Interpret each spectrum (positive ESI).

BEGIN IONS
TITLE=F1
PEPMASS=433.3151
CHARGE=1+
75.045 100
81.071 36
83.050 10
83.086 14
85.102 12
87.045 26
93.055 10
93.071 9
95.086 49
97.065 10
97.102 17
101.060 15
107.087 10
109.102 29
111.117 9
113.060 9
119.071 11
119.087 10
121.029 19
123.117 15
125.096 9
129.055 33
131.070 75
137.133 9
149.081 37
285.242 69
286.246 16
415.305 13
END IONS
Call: Ion formula probably C23H45O7+. Estimated probability 0.63. RT 311 s.
Peaks: m/z 75.045 C3H7O2+; m/z 81.071 C6H9+; m/z 83.050 C5H7O+; m/z 83.086 C6H11+; m/z 85.102 C6H13+; m/z 87.045 C4H7O2+; m/z 93.055 C3H9O3+; m/z 95.086 C7H11+; m/z 97.065 C6H9O+; m/z 97.102 C7H13+; m/z 101.060 C5H9O2+; m/z 109.102 C8H13+; m/z 111.117 C8H15+; m/z 113.060 C6H9O2+; m/z 119.071 C5H11O3+; m/z 121.029 C7H5O2+; m/z 123.117 C9H15+; m/z 125.096 C8H13O+; m/z 129.055 C6H9O3+; m/z 131.070 C6H11O3+; m/z 137.133 C10H17+; m/z 149.081 C6H13O4+; m/z 285.242 C17H33O3+; m/z 415.305 C23H43O6+ (loss of H2O)

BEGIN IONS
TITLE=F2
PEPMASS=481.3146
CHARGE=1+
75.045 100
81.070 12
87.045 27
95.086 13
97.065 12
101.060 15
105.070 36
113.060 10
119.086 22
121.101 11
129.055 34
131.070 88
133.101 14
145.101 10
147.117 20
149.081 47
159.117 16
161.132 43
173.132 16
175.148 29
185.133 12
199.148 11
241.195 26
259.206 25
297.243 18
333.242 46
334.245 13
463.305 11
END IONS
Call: Ion formula probably C27H45O7+. Estimated probability 0.63. RT 312 s.
Peaks: m/z 75.045 C3H7O2+; m/z 81.070 C6H9+; m/z 87.045 C4H7O2+; m/z 95.086 C7H11+; m/z 97.065 C6H9O+; m/z 101.060 C5H9O2+; m/z 105.070 C8H9+; m/z 113.060 C6H9O2+; m/z 119.086 C9H11+; m/z 121.101 C9H13+; m/z 129.055 C6H9O3+; m/z 131.070 C6H11O3+; m/z 133.101 C10H13+; m/z 145.101 C11H13+; m/z 147.117 C11H15+; m/z 149.081 C6H13O4+; m/z 159.117 C12H15+; m/z 161.132 C12H17+; m/z 173.132 C13H17+; m/z 175.148 C13H19+; m/z 185.133 C14H17+; m/z 199.148 C15H19+; m/z 241.195 C18H25+; m/z 259.206 C18H27O+; m/z 297.243 C18H33O3+; m/z 333.242 C21H33O3+; m/z 463.305 C27H43O6+ (loss of H2O)

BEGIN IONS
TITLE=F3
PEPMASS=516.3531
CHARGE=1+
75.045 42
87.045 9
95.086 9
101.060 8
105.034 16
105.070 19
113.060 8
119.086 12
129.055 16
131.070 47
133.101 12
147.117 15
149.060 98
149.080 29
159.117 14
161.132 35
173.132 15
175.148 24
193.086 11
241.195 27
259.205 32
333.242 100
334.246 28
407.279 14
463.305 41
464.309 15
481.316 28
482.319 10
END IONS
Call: Ion formula probably C27H50NO8+. This ion alone may not settle the call. Estimated probability 0.85. RT 313 s.
Peaks: m/z 75.045 C3H7O2+; m/z 87.045 C4H7O2+; m/z 95.086 C7H11+; m/z 101.060 C5H9O2+; m/z 105.034 C7H5O+; m/z 105.070 C8H9+; m/z 113.060 C6H9O2+; m/z 119.086 C9H11+; m/z 129.055 C6H9O3+; m/z 131.070 C6H11O3+; m/z 133.101 C10H13+; m/z 147.117 C11H15+; m/z 149.060 C9H9O2+; m/z 159.117 C12H15+; m/z 161.132 C12H17+; m/z 173.132 C13H17+; m/z 175.148 C13H19+; m/z 193.086 C11H13O3+; m/z 241.195 C18H25+; m/z 259.205 C18H27O+; m/z 407.279 C24H39O5+; m/z 463.305 C27H43O6+ (loss of 2 H2O + NH3); m/z 481.316 C27H45O7+ (loss of H2O + NH3)

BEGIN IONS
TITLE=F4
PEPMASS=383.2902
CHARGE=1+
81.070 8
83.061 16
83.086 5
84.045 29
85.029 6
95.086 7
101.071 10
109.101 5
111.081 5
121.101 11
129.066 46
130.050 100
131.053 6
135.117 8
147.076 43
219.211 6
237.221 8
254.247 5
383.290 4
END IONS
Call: Tentatively the lipid FA 16:1 amide of glutamine (C21H38N2O4, [M+H]+). Estimated probability 0.58. RT 313 s.
Peaks: m/z 81.070 C6H9+; m/z 83.061 C4H7N2+; m/z 83.086 C6H11+; m/z 84.045 C4H6NO+; m/z 85.029 C4H5O2+; m/z 95.086 C7H11+; m/z 101.071 C4H9N2O+; m/z 109.101 C8H13+; m/z 111.081 C7H11O+; m/z 121.101 C9H13+; m/z 129.066 C5H9N2O2+; m/z 130.050 C5H8NO3+; m/z 135.117 C10H15+; m/z 147.076 C5H11N2O3+; m/z 219.211 C16H27+; m/z 237.221 C16H29O+; m/z 254.247 C16H32NO+; m/z 383.290 precursor

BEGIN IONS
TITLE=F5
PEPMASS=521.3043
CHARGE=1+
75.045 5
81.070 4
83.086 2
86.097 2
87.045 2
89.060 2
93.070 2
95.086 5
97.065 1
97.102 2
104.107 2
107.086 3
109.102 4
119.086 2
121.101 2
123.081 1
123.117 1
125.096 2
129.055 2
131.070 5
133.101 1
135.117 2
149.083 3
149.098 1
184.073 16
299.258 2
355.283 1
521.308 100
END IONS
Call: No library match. Candidate ion formulas, none certain: C28H45N2O5S+ (score 0.37, explains 95%). Low-mass fragments fit 135.117 C10H15+, 133.101 C10H13+, 125.096 C8H13O+, 123.117 C9H15+, 123.081 C8H11O+, 121.101 C9H13+, 119.086 C9H11+, 109.102 C8H13+, 107.086 C8H11+, 104.107 C5H14NO+, 97.102 C7H13+, 97.065 C6H9O+, 95.086 C7H11+, 93.070 C7H9+, 89.060 C4H9O2+, 87.045 C4H7O2+, 86.097 C5H12N+, 83.086 C6H11+, 81.070 C6H9+, 75.045 C3H7O2+. RT 313 s.

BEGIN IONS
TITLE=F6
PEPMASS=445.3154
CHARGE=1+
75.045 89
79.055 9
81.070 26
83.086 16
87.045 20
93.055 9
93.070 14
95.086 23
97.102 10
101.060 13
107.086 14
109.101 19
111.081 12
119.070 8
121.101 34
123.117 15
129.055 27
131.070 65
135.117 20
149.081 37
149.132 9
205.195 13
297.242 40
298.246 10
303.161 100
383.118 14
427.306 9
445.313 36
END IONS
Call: Ion C24H45O7+, likely [M+H]+ of C24H44O7; structure open. Estimated probability 0.76. RT 314 s.
Peaks: m/z 75.045 C3H7O2+; m/z 79.055 C6H7+; m/z 81.070 C6H9+; m/z 83.086 C6H11+; m/z 87.045 C4H7O2+; m/z 93.055 C3H9O3+; m/z 93.070 C7H9+; m/z 95.086 C7H11+; m/z 97.102 C7H13+; m/z 101.060 C5H9O2+; m/z 107.086 C8H11+; m/z 109.101 C8H13+; m/z 111.081 C7H11O+; m/z 119.070 C5H11O3+; m/z 121.101 C9H13+; m/z 123.117 C9H15+; m/z 129.055 C6H9O3+; m/z 131.070 C6H11O3+; m/z 135.117 C10H15+; m/z 149.081 C6H13O4+; m/z 149.132 C11H17+; m/z 205.195 C15H25+; m/z 297.242 C18H33O3+; m/z 427.306 C24H43O6+ (loss of H2O); m/z 445.313 precursor

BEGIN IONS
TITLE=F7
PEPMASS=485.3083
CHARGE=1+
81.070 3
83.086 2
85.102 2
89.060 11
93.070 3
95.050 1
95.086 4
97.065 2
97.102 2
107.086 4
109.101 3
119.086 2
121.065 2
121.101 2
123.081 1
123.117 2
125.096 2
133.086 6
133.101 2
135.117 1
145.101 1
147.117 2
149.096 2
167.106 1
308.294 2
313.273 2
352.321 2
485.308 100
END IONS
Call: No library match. Candidate ion formulas, none certain: C26H45O8+ (score 0.11, explains 96%). Low-mass fragments fit 149.096 C10H13O+, 147.117 C11H15+, 145.101 C11H13+, 135.117 C10H15+, 133.101 C10H13+, 125.096 C8H13O+, 123.117 C9H15+, 123.081 C8H11O+, 121.101 C9H13+, 121.065 C8H9O+, 119.086 C9H11+, 109.101 C8H13+, 107.086 C8H11+, 97.102 C7H13+, 97.065 C6H9O+, 95.086 C7H11+, 95.050 C6H7O+, 93.070 C7H9+, 89.060 C4H9O2+, 85.102 C6H13+, 83.086 C6H11+, 81.070 C6H9+. Commonly read as 89.060 (polyethylene glycol unit), though other structures fit. RT 314 s.

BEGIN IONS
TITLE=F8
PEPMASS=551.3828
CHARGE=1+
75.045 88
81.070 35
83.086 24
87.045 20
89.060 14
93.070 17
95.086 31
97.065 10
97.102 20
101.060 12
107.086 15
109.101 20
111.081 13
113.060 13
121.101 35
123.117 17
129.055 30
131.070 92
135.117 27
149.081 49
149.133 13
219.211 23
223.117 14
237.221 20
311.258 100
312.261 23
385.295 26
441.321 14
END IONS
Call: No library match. Candidate ion formulas, none certain: C27H56N2O7P+ (score 0.21, explains 96%). Low-mass fragments fit 149.133 C11H17+, 135.117 C10H15+, 129.055 C6H9O3+, 123.117 C9H15+, 121.101 C9H13+, 113.060 C6H9O2+, 111.081 C7H11O+, 109.101 C8H13+, 107.086 C8H11+, 101.060 C5H9O2+, 97.102 C7H13+, 97.065 C6H9O+, 95.086 C7H11+, 93.070 C7H9+, 89.060 C4H9O2+, 87.045 C4H7O2+, 83.086 C6H11+, 81.070 C6H9+, 75.045 C3H7O2+. RT 314 s.

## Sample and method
Organism or sample type: Homo sapiens
Mass spectrometer: Q Exactive
Preparation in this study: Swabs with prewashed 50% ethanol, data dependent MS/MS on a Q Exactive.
Extract: 50% ethanol swab
Material: skin or object surface swab
Title: MS Group 4 Person 4.1 through 4.4
MassIVE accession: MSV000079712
